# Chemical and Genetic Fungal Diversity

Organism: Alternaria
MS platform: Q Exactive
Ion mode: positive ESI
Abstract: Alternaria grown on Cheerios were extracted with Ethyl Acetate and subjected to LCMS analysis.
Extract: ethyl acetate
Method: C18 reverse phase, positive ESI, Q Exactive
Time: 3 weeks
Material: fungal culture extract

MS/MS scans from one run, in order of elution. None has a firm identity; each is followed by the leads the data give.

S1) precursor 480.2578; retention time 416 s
55.0181 23 [C3H3O+]; 55.0545 18 [C4H7+]; 57.0701 39 [C4H9+]; 69.0335 13 [C4H5O+]; 69.0699 15 [C5H9+]; 71.0855 47 [C5H11+];
83.0490 30 [C5H7O+]; 85.1011 23 [C6H13+]; 89.0595 46 [C4H9O2+]; 111.0803 81 [C7H11O+]; 121.0646 18 [C8H9O+]; 133.0857 29 [C6H13O3+];
177.1120 12 [C8H17O4+]; 263.0470 18; 263.0829 13; 292.0856 74; 293.0936 100; 321.1479 12;
329.1733 15 [C20H25O4+ (loss of C5H13NO4)]; 331.0728 13; 334.0914 23; 335.0852 79; 336.0891 17; 339.1584 35;
353.1742 20 [C22H25O4+ (loss of C3H13NO4)]; 371.1844 86 [C22H27O5+ (loss of C3H11NO3)]; 385.2007 27 [C23H29O5+ (loss of C2H9NO3)]; 389.1142 22; 391.1307 14; 399.1793 24 [C23H27O6+ (loss of C2H11NO2)];
413.1951 30 [C24H29O6+ (loss of CH9NO2)]; 419.1224 18; 435.1383 36; 438.2974 17; 449.1340 17; 463.1502 29
Result: Ion formula probably C25H38NO8+. This ion alone may not settle the call. (p = 0.84)

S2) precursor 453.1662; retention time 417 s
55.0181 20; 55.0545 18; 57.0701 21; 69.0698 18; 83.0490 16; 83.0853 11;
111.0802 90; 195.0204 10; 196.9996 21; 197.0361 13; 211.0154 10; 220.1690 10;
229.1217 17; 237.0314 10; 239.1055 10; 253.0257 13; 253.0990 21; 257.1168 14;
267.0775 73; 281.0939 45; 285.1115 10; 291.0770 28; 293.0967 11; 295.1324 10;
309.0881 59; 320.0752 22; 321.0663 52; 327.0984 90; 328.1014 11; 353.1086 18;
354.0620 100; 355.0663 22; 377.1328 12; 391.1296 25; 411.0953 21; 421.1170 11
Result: Small ions: 111.0802 C7H11O+, 83.0853 C6H11+, 83.0490 C5H7O+, 69.0698 C5H9+, 57.0701 C4H9+, 55.0545 C4H7+, 55.0181 C3H3O+.

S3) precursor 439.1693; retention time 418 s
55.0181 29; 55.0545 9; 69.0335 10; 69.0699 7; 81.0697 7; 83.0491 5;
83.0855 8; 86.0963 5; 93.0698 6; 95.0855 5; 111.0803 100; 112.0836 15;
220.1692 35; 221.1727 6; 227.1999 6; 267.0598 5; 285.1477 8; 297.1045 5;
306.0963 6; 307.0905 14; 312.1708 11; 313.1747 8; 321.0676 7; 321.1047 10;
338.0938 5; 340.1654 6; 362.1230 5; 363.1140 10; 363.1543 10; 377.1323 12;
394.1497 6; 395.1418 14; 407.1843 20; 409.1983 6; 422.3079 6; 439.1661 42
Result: Small ions: 111.0803 C7H11O+, 93.0698 C7H9+, 83.0855 C6H11+, 81.0697 C6H9+, 69.0699 C5H9+, 69.0335 C4H5O+, 55.0545 C4H7+, 55.0181 C3H3O+.

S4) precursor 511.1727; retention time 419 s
55.0181 32 [C3H3O+]; 55.0545 15 [C4H7+]; 57.0701 20 [C4H9+]; 69.0335 15 [C4H5O+]; 69.0699 14 [C5H9+]; 83.0490 28 [C5H7O+];
83.0854 11 [C6H11+]; 111.0803 100 [C7H11O+]; 206.0790 10; 285.1119 15; 303.0785 10; 317.1011 11 [C12H18ClN4O4+ (loss of C14H10O)];
323.0643 12 [C17H11N2O5+ (loss of C9H17ClN2)]; 331.0728 15; 337.1432 14; 341.1374 24; 341.1744 12; 353.0780 11 [C18H14ClN4O2+ (loss of C8H14O3)];
354.0620 32 [C18H13ClN3O3+ (loss of C8H15NO2)]; 355.0692 37; 356.0688 14 [C19H15ClNO4+ (loss of C7H13N3O)]; 359.1096 18 [C14H20ClN4O5+ (loss of C12H8)]; 365.1373 10; 368.0779 17 [C19H15ClN3O3+ (loss of C7H13NO2)];
369.0842 17; 369.1688 18; 370.1756 18 [C20H24N3O4+ (loss of C6H4ClNO)]; 377.0777 10 [C20H14ClN4O2+ (loss of C6H14O3)]; 397.1633 23; 405.1484 25;
415.1750 19 [C24H23N4O3+ (loss of C2H5ClO2)]; 433.1432 17; 465.1678 31 [C25H26ClN4O3+ (loss of CH2O2)]; 466.1710 13; 467.1646 10; 469.1366 18
Result: Ion formula probably C26H28ClN4O5+. (p = 0.59)

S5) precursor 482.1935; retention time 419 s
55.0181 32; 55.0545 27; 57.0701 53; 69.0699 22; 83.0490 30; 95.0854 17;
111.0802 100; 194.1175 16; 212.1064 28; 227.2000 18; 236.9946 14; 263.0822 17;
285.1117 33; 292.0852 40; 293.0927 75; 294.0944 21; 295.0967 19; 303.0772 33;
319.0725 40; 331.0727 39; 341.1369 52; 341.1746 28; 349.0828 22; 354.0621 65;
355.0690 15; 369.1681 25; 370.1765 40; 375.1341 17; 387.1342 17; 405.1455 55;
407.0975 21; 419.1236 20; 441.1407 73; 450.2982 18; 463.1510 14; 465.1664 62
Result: Mass differences fit NH3 to 465.1664, C2H8NO4P to 341.1746. Small ions: 111.0802 C7H11O+, 95.0854 C7H11+, 83.0490 C5H7O+, 69.0699 C5H9+, 57.0701 C4H9+, 55.0545 C4H7+, 55.0181 C3H3O+.

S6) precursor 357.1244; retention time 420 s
69.0699 1 [C5H9+]; 95.0855 1 [C7H11+]; 111.0802 1 [C7H11O+]; 214.1072 2; 234.0438 11 [C13H11ClO2+•]; 235.0485 1;
240.0783 1; 246.0438 3 [C14H11ClO2+•]; 247.0514 5 [C14H12ClO2+ (loss of C7H10O)]; 249.0312 1 [C13H10ClO3+ (loss of C8H12)]; 250.0383 1; 253.0853 2 [C16H13O3+ (loss of C5H9Cl)];
255.1375 1 [C17H19O2+ (loss of C4H3ClO)]; 265.0854 2 [C17H13O3+ (loss of C4H9Cl)]; 265.1217 2 [C18H17O2+ (loss of C3H5ClO)]; 266.0930 2 [C17H14O3+•]; 271.0511 1 [C16H12ClO2+ (loss of C5H10O)]; 273.1481 1 [C17H21O3+ (loss of C4HCl)];
274.0386 4 [C15H11ClO3+•]; 275.0830 2 [C16H16ClO2+ (loss of C5H6O)]; 285.0659 1 [C17H14ClO2+ (loss of C4H8O)]; 293.1170 12 [C19H17O3+ (loss of C2H5Cl)]; 293.1525 2 [C20H21O2+ (loss of CHClO)]; 294.1201 2;
300.0908 1 [C18H17ClO2+•]; 301.0620 3 [C17H14ClO3+ (loss of C4H8)]; 306.1242 2; 307.1314 2 [C20H19O3+ (loss of CH3Cl)]; 313.0621 2 [C18H14ClO3+ (loss of C3H8)]; 321.1476 10 [C21H21O3+ (loss of HCl)];
322.1549 8 [C21H22O3+•]; 328.0853 3 [C19H17ClO3+•]; 329.1300 1 [C20H22ClO2+ (loss of CO)]; 329.1737 1; 340.2266 1; 357.1245 100 [precursor]
Result: Ion formula probably C21H22ClO3+. (p = 0.63)

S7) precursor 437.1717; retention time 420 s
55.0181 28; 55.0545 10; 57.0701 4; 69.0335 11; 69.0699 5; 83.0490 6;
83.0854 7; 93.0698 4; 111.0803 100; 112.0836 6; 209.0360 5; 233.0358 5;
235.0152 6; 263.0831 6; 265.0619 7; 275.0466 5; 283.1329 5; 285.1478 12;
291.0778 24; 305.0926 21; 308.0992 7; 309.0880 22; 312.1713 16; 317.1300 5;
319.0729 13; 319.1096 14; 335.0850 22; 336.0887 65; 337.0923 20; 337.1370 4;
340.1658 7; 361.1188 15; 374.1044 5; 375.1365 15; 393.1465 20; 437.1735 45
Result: Small ions: 111.0803 C7H11O+, 83.0854 C6H11+, 83.0490 C5H7O+, 69.0335 C4H5O+, 55.0545 C4H7+, 55.0181 C3H3O+.

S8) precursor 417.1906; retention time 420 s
55.0181 11 [C3H3O+]; 55.0545 17 [C4H7+]; 69.0699 9 [C5H9+]; 83.0490 46 [C5H7O+]; 101.0959 9 [C6H13O+]; 111.0803 28 [C7H11O+];
156.1016 11; 168.1017 9; 200.0915 31; 241.0853 17 [C15H13O3+ (loss of C8H16O4)]; 256.0723 14 [C15H12O4+•]; 261.1115 20 [C15H17O4+ (loss of C8H12O3)];
271.0960 23 [C16H15O4+ (loss of C7H14O3)]; 285.1115 80 [C17H17O4+ (loss of C6H12O3)]; 285.1476 45 [C18H21O3+ (loss of C5H8O4)]; 286.1149 10; 287.1273 9 [C17H19O4+ (loss of C6H10O3)]; 302.1503 8;
309.1478 8 [C20H21O3+ (loss of C3H8O4)]; 329.1013 100 [C18H17O6+ (loss of C5H12O)]; 330.1041 11; 333.0883 10; 335.0852 8; 341.1739 58 [C21H25O4+ (loss of C2H4O3)];
346.1271 8; 347.1212 25; 353.1738 16 [C22H25O4+ (loss of CH2O2 + H2O)]; 374.1225 16; 375.1168 48; 385.1627 59 [C22H25O6+ (loss of CH4O)];
385.2013 42; 386.1654 10; 389.1509 23; 398.2667 28; 399.1348 15; 399.2694 10
Result: Ion formula probably C23H29O7+. (p = 0.87)
